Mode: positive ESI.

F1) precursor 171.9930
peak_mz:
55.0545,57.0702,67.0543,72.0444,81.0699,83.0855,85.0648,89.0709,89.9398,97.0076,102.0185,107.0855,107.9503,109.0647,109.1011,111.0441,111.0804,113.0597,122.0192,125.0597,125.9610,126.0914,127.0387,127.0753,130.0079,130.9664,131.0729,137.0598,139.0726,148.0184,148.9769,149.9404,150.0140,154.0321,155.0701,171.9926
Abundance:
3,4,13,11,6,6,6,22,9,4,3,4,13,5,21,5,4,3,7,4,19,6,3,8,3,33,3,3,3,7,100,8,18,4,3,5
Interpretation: Probably not a sample metabolite as such: iron adduct ion, FeC4H8N2O2+. This scan alone may not settle the call. It comes off at 1.4 min.

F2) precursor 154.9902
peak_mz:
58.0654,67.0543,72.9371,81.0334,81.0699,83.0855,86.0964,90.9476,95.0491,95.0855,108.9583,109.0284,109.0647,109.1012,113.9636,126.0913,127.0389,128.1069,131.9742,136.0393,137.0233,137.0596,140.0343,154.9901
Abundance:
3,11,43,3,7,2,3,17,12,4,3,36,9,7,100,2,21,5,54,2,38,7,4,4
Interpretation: Probably not a sample metabolite as such: iron adduct ion, FeC4H7N2O+. It comes off at 1.4 min.

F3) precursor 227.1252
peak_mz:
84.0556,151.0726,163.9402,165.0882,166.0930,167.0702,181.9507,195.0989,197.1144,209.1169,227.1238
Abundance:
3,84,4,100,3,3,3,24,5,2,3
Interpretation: Neutral losses: CH4O to 195.0989. Ranked ion formulas (unconfirmed): C10H20NaO4+ (59% of fragment height). It comes off at 1.4 min.

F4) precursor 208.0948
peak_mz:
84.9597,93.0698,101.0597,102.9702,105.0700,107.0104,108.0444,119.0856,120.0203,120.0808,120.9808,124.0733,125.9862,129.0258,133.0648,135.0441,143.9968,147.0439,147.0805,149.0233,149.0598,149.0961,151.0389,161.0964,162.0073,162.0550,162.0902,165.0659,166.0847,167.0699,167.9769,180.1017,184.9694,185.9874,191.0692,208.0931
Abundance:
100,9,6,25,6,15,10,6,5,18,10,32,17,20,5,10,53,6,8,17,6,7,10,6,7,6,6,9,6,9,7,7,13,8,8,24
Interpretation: Tentative composition C9H15NNaO3+. Another ion of the same compound would help confirm this. Much of the strong signal is not assigned to this ion. It comes off at 1.4 min.

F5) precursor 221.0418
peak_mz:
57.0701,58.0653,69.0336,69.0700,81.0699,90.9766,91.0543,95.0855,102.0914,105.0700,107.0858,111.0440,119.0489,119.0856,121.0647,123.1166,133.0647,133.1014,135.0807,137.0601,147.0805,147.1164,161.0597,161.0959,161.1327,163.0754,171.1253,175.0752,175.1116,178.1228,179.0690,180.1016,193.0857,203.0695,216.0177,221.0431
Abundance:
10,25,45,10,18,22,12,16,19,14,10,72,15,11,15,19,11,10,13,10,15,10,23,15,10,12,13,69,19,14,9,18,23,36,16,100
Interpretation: Likely formula C9H10O5 ([M+Na]+, ion C9H10NaO5+). It comes off at 1.4 min.

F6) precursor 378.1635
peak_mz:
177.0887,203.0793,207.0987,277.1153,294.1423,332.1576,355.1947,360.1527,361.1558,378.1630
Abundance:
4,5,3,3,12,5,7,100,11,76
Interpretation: Neutral losses: H2O to 360.1527. Ranked ion formulas (unconfirmed): C16H25N3NaO6+ (67% of fragment height). It comes off at 1.4 min.

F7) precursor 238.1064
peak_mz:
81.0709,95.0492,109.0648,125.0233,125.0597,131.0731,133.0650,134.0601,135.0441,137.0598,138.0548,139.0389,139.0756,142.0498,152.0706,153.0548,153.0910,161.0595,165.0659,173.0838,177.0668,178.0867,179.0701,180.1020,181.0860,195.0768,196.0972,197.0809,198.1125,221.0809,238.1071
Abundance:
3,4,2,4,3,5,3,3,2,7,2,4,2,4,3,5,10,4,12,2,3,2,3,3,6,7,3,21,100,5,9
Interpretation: Tentative composition C12H16NO4+. It comes off at 1.5 min.
Fragment ions: 238.1071 C12H16NO4+ precursor | 221.0809 C12H13O4+ loss of NH3 | 197.0809 C10H13O4+ loss of C2H3N | 181.0860 C10H13O3+ loss of C2H3NO | 153.0910 C9H13O2+ loss of C3H3NO2 | 153.0548 C8H9O3+ loss of C4H7NO | 139.0389 C7H7O3+ loss of C5H9NO | 137.0598 C8H9O2+ | 95.0492 C6H7O+

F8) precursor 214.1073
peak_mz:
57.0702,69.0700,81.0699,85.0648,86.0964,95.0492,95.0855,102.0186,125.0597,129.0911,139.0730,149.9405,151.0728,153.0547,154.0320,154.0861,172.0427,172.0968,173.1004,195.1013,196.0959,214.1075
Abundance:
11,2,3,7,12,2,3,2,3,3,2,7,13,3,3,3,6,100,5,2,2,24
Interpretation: Likely formula C10H15NO4 ([M+H]+, ion C10H16NO4+). It comes off at 1.5 min.
Fragment ions: 214.1075 C10H16NO4+ precursor | 172.0968 C8H14NO3+ loss of C2H2O | 86.0964 C5H12N+ | 85.0648 C5H9O+ | 57.0702 C4H9+

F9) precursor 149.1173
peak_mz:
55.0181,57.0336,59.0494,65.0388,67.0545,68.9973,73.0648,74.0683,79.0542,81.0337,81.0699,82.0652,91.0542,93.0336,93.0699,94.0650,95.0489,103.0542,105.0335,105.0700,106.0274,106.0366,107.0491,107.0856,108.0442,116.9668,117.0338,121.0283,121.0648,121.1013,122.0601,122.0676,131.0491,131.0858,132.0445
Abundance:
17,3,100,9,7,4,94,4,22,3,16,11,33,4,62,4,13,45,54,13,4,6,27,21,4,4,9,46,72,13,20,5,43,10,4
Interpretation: Likely formula C7H16O3 ([M+H]+, ion C7H17O3+). It comes off at 1.5 min.

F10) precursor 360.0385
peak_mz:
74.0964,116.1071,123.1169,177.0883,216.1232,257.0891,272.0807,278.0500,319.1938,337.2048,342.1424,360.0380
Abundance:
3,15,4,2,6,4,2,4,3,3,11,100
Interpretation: Small ions: 123.1169 C9H15+, 116.1071 C6H14NO+, 74.0964 C4H12N+. It comes off at 1.5 min.

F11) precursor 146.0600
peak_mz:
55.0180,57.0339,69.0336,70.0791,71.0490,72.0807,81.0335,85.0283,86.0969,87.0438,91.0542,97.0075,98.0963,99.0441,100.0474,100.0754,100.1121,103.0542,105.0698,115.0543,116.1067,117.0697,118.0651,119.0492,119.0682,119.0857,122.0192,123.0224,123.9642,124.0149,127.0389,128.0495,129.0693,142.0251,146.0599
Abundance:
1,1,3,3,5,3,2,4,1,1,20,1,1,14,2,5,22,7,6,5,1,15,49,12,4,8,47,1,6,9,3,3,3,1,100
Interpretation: Tentative composition C9H8NO+. It comes off at 1.5 min.

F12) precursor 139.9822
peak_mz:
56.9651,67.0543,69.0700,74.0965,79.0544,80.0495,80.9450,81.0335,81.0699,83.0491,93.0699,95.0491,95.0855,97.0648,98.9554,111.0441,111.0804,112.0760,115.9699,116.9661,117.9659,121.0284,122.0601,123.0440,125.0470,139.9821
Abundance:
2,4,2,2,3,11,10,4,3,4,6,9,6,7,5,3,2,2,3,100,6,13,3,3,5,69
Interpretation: Unknown. It comes off at 1.6 min.

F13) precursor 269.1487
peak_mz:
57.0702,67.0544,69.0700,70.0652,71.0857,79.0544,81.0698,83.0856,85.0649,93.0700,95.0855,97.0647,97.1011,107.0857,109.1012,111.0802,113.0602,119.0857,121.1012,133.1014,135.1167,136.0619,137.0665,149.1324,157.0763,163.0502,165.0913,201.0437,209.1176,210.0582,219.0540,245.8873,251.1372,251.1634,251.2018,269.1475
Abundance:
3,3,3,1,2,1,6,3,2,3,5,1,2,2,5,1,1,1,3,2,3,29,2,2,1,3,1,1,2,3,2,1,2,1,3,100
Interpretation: Small ions: 136.0619 C5H6N5+, 135.1167 C10H15+, 133.1014 C10H13+, 109.1012 C8H13+, 107.0857 C8H11+, 97.1011 C7H13+, 95.0855 C7H11+, 93.0700 C7H9+, 85.0649 C5H9O+, 83.0856 C6H11+, 81.0698 C6H9+, 71.0857 C5H11+, 69.0700 C5H9+, 67.0544 C5H7+, 57.0702 C4H9+. It comes off at 1.6 min.

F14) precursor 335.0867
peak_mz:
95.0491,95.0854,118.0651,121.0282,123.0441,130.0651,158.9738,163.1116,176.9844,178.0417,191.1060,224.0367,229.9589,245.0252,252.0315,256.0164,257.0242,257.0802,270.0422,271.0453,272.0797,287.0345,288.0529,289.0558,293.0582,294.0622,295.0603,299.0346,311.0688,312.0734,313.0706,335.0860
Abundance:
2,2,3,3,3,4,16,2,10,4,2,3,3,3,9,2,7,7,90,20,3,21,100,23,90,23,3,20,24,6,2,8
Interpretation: Probably not a sample metabolite as such: calcium adduct ion, CaC11H21NO8+. It comes off at 1.6 min.

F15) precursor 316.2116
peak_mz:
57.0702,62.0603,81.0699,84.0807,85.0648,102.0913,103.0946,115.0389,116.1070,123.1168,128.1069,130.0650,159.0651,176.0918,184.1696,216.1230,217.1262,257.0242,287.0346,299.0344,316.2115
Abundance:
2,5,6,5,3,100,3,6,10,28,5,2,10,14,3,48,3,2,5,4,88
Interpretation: [M+H]+ of C16H29NO5; a weak lead is COC(=O)CCC(=O)OCCN1C(C)(C)CC(O)CC1(C)C or something close to it. It comes off at 1.6 min.
Fragment ions: 316.2115 C16H30NO5+ precursor | 216.1230 C10H18NO4+ | 176.0918 C7H14NO4+ | 159.0651 C7H11O4+ | 128.1069 C7H14NO+ | 123.1168 C9H15+ | 116.1070 C6H14NO+ | 115.0389 C5H7O3+ | 102.0913 C5H12NO+ | 84.0807 C5H10N+ | 81.0699 C6H9+ | 62.0603 C2H8NO+
Structure candidates for C16H29NO5 [M+H]+, most likely first: COC(=O)CCC(=O)OCCN1C(C)(C)CC(O)CC1(C)C (16%) | C=C(CC(=O)OC)OOCCN1C(C)(C)CC(O)CC1(C)C (6%) | COC(=O)CCC(=O)OCCN1C(C)(C)CCC(O)C1(C)C (5%) | COC(=O)CCC(=O)OC1CC(C)(C)N(CCO)C(C)(C)C1 (in silico) (3%) | none of these (70%)

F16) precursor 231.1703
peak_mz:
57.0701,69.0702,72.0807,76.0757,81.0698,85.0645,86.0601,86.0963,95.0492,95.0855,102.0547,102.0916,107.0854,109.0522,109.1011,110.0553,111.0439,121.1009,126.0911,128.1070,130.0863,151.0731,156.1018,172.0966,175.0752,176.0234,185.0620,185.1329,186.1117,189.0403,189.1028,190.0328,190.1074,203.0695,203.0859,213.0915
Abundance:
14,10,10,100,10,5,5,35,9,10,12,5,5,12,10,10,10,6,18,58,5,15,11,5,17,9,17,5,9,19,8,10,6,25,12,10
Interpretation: Likely formula C11H22N2O3 ([M+H]+, ion C11H23N2O3+). This scan alone may not settle the call. It comes off at 1.6 min.
Fragment ions: 186.1117 C9H16NO3+ loss of C2H7N | 172.0966 C8H14NO3+ loss of C3H9N | 156.1018 C8H14NO2+ loss of C3H9NO | 130.0863 C6H12NO2+ | 128.1070 C7H14NO+ | 126.0911 C7H12NO+ | 111.0439 C6H7O2+ | 109.1011 C8H13+ | 109.0522 C6H7NO+• | 107.0854 C8H11+ | 102.0916 C5H12NO+ | 102.0547 C4H8NO2+ | 95.0855 C7H11+ | 95.0492 C6H7O+ | 86.0963 C5H12N+ | 86.0601 C4H8NO+ | 85.0645 C5H9O+ | 81.0698 C6H9+ | 76.0757 C3H10NO+ | 72.0807 C4H10N+ | 69.0702 C5H9+ | 57.0701 C4H9+

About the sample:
Organism or sample type: Alternaria
Acquired on: Q Exactive
Study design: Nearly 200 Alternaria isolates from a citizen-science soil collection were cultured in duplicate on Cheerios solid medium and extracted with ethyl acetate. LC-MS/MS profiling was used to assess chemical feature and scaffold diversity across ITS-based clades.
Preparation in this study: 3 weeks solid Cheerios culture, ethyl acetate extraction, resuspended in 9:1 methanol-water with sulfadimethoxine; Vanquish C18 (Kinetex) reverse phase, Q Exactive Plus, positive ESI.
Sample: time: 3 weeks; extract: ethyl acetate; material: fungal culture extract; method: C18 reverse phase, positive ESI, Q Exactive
Data set: Chemical and Genetic Fungal Diversity
Repository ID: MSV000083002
